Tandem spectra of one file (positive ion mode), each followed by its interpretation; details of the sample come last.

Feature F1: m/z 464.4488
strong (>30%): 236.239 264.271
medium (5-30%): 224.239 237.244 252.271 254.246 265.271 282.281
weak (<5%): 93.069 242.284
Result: A weak lead: Cer 30:1;O2, C30H59NO3, [M+H-H2O]+. (p = 0.62). Retention 9.7 min.
Annotated peaks: 282.281 C18H36NO+ | 264.271 C18H34N+ | 254.246 C16H32NO+ | 252.271 C17H34N+ | 242.284 C16H36N+ | 236.239 C16H30N+ | 224.239 C15H30N+ | 93.069 C7H9+

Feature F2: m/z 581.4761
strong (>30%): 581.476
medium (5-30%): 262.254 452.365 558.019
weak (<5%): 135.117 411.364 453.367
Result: Composition C33H66NaO6+; not identified further. This ion alone may not settle the call. Retention 10.7 min.

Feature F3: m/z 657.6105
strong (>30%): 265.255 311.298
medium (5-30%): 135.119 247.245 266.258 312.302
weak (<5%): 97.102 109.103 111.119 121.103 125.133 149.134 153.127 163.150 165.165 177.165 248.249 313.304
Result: Best ion formula, uncertain: C40H81O6+. This scan alone may not settle the call. (p = 0.72). Retention 8.4 min.
Annotated peaks: 311.298 C20H39O2+ | 265.255 C18H33O+ | 247.245 C18H31+ | 149.134 C11H17+ | 135.119 C10H15+

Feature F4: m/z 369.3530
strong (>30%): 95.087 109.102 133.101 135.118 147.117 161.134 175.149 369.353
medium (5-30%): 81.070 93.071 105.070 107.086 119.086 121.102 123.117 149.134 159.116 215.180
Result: Ion C27H45+, likely [M+H-2H2O]+ of C27H48O2; structure open. Class: Steroids and steroid derivatives. This scan alone may not settle the call. (p = 0.75). Retention 10.5 min.
Ranked candidates for C27H48O2 [M+H-2H2O]+: 5-beta-cholestan-3-beta,6-beta-diol, CC(C)CCCC(C)C1CCC2C3CC(O)C4CC(O)CCC4(C)C3CCC12C (10%) | CC(C)CCCC(C)C1CCC2C3CCC4CC(O)CC(O)C4(C)C3CCC12C (5%) | 5beta-cholestane-3alpha,7alpha-diol, CC(C)CCCC(C)C1CCC2C3C(O)CC4CC(O)CCC4(C)C3CCC12C (4%) | 5alpha-Hydroxycholesterol, CC(C)CCCC(C)C1CCC2C3CCC4(O)CC(O)CCC4(C)C3CCC12C (4%) | other (77%)
Annotated peaks: 369.353 precursor | 215.180 C16H23+ | 175.149 C13H19+ | 161.134 C12H17+ | 159.116 C12H15+ | 149.134 C11H17+ | 147.117 C11H15+ | 135.118 C10H15+ | 133.101 C10H13+ | 123.117 C9H15+ | 121.102 C9H13+ | 119.086 C9H11+ | 109.102 C8H13+ | 107.086 C8H11+ | 105.070 C8H9+ | 95.087 C7H11+ | 93.071 C7H9+ | 81.070 C6H9+

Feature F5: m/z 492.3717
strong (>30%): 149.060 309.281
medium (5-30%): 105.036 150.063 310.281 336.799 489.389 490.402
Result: Tentatively 2-[2-[(Z)-octadec-9-enoyl]oxyethoxy]ethyl benzoate, CCCCCCCCC=CCCCCCCCC(=O)OCCOCCOC(=O)c1ccccc1 or a related isomer (C29H46O5, [M+NH4]+). Class: Benzene and substituted derivatives. (p = 0.70). Retention 9.7 min.
Ranked candidates for C29H46O5 [M+NH4]+: 2-[2-[(Z)-octadec-9-enoyl]oxyethoxy]ethyl benzoate, CCCCCCCCC=CCCCCCCCC(=O)OCCOCCOC(=O)c1ccccc1 (70%) | other (30%)
Annotated peaks: 309.281 C20H37O2+ | 149.060 C9H9O2+ | 105.036 C7H5O+

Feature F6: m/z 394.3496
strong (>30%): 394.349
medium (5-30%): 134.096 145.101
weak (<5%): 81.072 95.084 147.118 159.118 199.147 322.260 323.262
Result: Tentatively DODPA, CC(C)(C)CC(C)(C)c1ccc(Nc2ccc(C(C)(C)CC(C)(C)C)cc2)cc1 (C28H43N, [M+H]+). (p = 0.55). Retention 10.0 min.
Ranked candidates for C28H43N [M+H]+: DODPA, CC(C)(C)CC(C)(C)c1ccc(Nc2ccc(C(C)(C)CC(C)(C)C)cc2)cc1 (55%) | Bis(4-Octylphenyl)Amine, CCCCCCCCc1ccc(Nc2ccc(CCCCCCCC)cc2)cc1 (4%) | other (41%)
Annotated peaks: 394.349 precursor | 199.147 C15H19+ | 159.118 C12H15+ | 147.118 C11H15+ | 145.101 C11H13+ | 134.096 C9H12N+ | 95.084 C7H11+

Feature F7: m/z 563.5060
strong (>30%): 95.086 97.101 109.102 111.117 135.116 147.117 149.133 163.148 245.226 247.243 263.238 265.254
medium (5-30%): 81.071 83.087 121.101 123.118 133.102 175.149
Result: Composition C36H67O4+; not identified further. Class: Fatty Acyls. This scan alone may not settle the call. (p = 0.98). Retention 11.3 min.
Annotated peaks: 265.254 C18H33O+ | 263.238 C18H31O+ | 247.243 C18H31+ | 245.226 C18H29+ | 175.149 C13H19+ | 163.148 C12H19+ | 149.133 C11H17+ | 147.117 C11H15+ | 135.116 C10H15+ | 133.102 C10H13+ | 123.118 C9H15+ | 121.101 C9H13+ | 111.117 C8H15+ | 109.102 C8H13+ | 97.101 C7H13+ | 95.086 C7H11+ | 83.087 C6H11+ | 81.071 C6H9+

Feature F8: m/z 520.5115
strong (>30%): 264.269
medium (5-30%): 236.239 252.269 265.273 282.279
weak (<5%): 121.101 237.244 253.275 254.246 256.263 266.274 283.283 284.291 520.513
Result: Probably Cer 34:1;O2, C34H67NO3, as [M+H-H2O]+. (p = 0.72). Retention 10.8 min.
Annotated peaks: 520.513 precursor | 282.279 C18H36NO+ | 264.269 C18H34N+ | 252.269 C17H34N+ | 236.239 C16H30N+

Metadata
Source: Homo sapiens
Instrument: maXis
Preparation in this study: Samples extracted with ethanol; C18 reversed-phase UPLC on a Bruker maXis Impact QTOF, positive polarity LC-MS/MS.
Clinical group: healthy late preterm infant
Method: C18 RP-UPLC maXis Impact positive mode
Material: feces
